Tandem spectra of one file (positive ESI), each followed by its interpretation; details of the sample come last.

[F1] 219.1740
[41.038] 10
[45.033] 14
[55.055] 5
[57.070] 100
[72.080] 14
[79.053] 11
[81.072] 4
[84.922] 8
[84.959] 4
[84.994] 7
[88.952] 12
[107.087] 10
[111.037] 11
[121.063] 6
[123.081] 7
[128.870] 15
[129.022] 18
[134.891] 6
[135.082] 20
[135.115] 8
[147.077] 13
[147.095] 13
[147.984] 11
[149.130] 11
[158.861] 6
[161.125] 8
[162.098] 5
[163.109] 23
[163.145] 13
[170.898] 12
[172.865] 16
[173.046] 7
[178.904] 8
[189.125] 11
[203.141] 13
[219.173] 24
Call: C15H23O+; most likely C15H22O as [M+H]+. No structure assigned. Some main peaks are unassigned, so the spectrum may be mixed.

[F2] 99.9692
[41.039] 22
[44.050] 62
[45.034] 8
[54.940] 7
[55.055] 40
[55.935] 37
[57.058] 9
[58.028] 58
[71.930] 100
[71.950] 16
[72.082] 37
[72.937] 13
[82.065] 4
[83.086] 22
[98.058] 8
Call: No annotation.

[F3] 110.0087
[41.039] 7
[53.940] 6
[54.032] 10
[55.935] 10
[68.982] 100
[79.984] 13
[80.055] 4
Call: Reads as inorganic or metal-containing ion. Confidence 0.80.

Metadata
Organism or sample type: Homo sapiens
Instrument: 6545 Q-TOF LC/MS
Study: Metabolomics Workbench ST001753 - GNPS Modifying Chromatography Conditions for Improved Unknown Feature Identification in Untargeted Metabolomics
